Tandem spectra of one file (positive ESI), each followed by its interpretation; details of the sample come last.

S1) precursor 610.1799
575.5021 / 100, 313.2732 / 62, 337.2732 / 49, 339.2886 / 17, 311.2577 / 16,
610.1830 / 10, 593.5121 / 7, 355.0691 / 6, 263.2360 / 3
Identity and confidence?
Reads as siloxane background ion. This scan alone may not settle the call. RT = 455 s

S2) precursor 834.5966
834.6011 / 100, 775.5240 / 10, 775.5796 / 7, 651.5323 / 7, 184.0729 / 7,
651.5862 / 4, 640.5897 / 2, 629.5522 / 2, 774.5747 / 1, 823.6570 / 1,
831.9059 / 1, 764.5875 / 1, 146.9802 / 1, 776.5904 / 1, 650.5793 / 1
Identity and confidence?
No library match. Formula: undetermined. Mass differences fit C3H9N to 775.5240, C2H4O2 to 774.5747. RT = 464 s

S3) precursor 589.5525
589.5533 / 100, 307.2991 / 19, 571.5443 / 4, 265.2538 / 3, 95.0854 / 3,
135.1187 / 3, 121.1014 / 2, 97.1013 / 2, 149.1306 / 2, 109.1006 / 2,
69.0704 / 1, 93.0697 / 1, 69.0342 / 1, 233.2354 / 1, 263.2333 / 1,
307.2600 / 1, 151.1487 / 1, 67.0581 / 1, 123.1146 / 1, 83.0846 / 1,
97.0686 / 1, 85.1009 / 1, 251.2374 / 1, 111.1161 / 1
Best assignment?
Tentative composition C39H73O3+. RT = 465 s.
Peak formulas, by exact mass: 69.0342: C4H5O+ | 69.0704: C5H9+ | 93.0697: C7H9+ | 95.0854: C7H11+ | 97.1013: C7H13+ | 109.1006: C8H13+ | 121.1014: C9H13+ | 151.1487: C11H19+ | 265.2538: C18H33O+ | 307.2991: C21H39O+ | 571.5443: C39H71O2+ (loss of H2O) | 589.5533: C39H73O3+ precursor

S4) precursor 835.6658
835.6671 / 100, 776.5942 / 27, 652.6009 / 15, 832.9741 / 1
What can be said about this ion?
Likely the lipid SM 42:2;O2 (C47H93N2O6P, [M+Na]+). RT = 469 s.
Peak formulas, by exact mass: 776.5942: C44H84NNaO6P+ (loss of C3H9N) | 835.6671: C47H93N2NaO6P+ precursor

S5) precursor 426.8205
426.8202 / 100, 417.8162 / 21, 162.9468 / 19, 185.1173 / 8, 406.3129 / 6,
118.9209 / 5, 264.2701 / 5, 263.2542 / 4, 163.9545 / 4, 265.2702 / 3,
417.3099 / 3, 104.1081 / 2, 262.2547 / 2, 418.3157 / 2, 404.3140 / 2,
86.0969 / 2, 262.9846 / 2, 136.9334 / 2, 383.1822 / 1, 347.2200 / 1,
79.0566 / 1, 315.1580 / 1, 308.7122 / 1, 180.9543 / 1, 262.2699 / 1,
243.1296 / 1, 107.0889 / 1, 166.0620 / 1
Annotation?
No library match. Formula: undetermined. Low-mass fragments fit 104.1081 C5H14NO+, 86.0969 C5H12N+. RT = 480 s

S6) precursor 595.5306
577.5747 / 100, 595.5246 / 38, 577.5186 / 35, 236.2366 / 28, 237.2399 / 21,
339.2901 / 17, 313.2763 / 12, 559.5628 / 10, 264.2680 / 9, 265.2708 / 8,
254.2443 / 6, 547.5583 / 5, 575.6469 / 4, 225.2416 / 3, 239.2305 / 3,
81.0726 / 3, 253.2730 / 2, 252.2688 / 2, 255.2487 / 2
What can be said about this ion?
Tentative composition C37H71O5+. Much of the strong signal is not assigned to this ion. RT = 480 s

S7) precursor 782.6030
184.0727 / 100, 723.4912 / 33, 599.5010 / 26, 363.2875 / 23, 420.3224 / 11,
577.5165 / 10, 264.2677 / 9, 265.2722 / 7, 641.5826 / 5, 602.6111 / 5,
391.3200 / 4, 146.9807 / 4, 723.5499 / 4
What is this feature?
Tentative composition C45H85NO7P+. RT = 486 s.
Peak formulas, by exact mass: 184.0727: C5H15NO4P+ | 264.2677: C18H34N+ | 363.2875: C23H39O3+ | 391.3200: C25H43O3+ | 420.3224: C22H47NO4P+ | 577.5165: C37H69O4+ | 599.5010: C39H67O4+ | 641.5826: C43H77O3+

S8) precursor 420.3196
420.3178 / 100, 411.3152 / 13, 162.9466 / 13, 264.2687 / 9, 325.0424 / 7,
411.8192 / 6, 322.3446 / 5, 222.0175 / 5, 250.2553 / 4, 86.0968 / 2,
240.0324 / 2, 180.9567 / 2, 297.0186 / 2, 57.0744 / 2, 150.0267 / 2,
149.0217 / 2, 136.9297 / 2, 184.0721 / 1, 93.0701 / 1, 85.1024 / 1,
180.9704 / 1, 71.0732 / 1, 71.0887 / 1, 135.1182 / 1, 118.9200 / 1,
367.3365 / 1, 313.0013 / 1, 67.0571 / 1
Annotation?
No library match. Formula: undetermined. Mass differences fit H3PO4 to 322.3446. Low-mass fragments fit 93.0701 C7H9+, 86.0968 C5H12N+. RT = 491 s

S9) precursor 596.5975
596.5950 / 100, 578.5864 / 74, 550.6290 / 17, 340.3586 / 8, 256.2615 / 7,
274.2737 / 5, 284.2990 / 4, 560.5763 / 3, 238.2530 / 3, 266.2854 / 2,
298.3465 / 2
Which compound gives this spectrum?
Likely the lipid Cer 38:0;O2 (C38H77NO3, [M+H]+). RT = 491 s.
Peak formulas, by exact mass: 274.2737: C16H36NO2+ | 340.3586: C22H46NO+ | 560.5763: C38H74NO+ (loss of 2 H2O) | 578.5864: C38H76NO2+ (loss of H2O) | 596.5950: C38H78NO3+ precursor

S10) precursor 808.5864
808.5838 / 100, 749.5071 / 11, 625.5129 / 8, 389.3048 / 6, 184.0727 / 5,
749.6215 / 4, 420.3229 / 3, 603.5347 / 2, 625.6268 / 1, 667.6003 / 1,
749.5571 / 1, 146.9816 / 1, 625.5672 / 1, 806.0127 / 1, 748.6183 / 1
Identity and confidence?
Tentative composition C44H84NNaO8P+. RT = 492 s.
Peak formulas, by exact mass: 146.9816: C2H5NaO4P+ | 625.6268: C42H82NaO+ | 667.6003: C43H80NaO3+ | 749.5071: C41H75NaO8P+ (loss of C3H9N) | 808.5838: C44H84NNaO8P+ precursor

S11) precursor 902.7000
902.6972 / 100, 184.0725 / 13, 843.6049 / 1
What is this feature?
Tentatively the lipid PC O-46:7 (C54H96NO7P, [M+H]+). RT = 495 s.
Peak formulas, by exact mass: 184.0725: C5H15NO4P+ | 902.6972: C54H97NO7P+ precursor

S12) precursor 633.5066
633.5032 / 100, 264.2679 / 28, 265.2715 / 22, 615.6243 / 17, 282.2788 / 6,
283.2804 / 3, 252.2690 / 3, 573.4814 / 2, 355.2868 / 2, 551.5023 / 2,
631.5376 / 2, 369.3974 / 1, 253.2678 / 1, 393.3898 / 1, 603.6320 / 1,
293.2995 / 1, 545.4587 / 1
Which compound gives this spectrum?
Ion formula C37H70NaO6+; adduct and structure open. This ion alone may not settle the call. RT = 499 s

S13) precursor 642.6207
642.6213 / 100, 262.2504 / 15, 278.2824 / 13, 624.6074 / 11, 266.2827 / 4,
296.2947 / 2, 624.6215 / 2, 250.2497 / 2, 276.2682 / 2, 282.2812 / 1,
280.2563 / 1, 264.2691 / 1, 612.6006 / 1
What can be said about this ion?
Ion formula C43H80NO2+; adduct and structure open. RT = 499 s.
Peak formulas, by exact mass: 264.2691: C18H34N+ | 266.2827: C18H36N+ | 276.2682: C19H34N+ | 278.2824: C19H36N+ | 296.2947: C19H38NO+ | 624.6074: C43H78NO+ (loss of H2O) | 642.6213: C43H80NO2+ precursor

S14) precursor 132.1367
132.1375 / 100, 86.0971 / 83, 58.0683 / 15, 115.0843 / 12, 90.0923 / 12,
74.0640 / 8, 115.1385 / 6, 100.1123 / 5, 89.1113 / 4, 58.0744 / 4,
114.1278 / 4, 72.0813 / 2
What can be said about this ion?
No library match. Formula: undetermined. Low-mass fragments fit 100.1123 C6H14N+, 86.0971 C5H12N+. Commonly read as 86.0971 (leucine or isoleucine immonium), though other structures fit. RT = 501 s

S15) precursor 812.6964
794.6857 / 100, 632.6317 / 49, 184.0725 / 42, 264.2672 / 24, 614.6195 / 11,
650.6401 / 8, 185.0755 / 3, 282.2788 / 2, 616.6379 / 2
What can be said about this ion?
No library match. Formula: undetermined. Mass differences fit H2O to 794.6857, C6H12O6 to 632.6317. RT = 504 s

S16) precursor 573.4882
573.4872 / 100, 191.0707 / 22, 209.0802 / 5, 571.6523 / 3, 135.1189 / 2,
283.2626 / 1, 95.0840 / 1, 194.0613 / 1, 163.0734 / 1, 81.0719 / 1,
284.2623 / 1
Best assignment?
Tentative composition C37H65O4+. RT = 524 s.
Peak formulas, by exact mass: 191.0707: C11H11O3+ | 209.0802: C11H13O4+ | 283.2626: C18H35O2+ | 573.4872: C37H65O4+ precursor

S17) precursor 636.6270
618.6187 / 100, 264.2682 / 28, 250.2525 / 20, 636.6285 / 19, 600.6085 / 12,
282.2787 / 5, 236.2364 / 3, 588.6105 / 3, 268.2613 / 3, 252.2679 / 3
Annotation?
Tentatively the lipid Cer 41:1;O2 (C41H81NO3, [M+H]+). RT = 524 s.
Peak formulas, by exact mass: 250.2525: C17H32N+ | 264.2682: C18H34N+ | 282.2787: C18H36NO+ | 600.6085: C41H78NO+ (loss of 2 H2O) | 618.6187: C41H80NO2+ (loss of H2O) | 636.6285: C41H82NO3+ precursor

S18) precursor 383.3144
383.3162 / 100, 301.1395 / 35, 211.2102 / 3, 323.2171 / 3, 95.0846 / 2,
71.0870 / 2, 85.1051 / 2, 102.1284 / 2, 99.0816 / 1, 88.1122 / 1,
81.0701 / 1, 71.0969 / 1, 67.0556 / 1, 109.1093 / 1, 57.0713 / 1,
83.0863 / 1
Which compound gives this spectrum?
Tentative composition C23H43O4+. May be an in-source fragment. RT = 530 s

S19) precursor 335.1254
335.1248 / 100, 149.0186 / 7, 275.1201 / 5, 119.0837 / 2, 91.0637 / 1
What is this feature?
Ion formula C19H20NaO4+; adduct and structure open. This ion alone may not settle the call. RT = 532 s

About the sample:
Species: Homo sapiens
Preparation in this study: Serum lipid extraction.
Clinical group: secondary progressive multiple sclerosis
Material: serum
Method: LC-QTOF positive mode
Project: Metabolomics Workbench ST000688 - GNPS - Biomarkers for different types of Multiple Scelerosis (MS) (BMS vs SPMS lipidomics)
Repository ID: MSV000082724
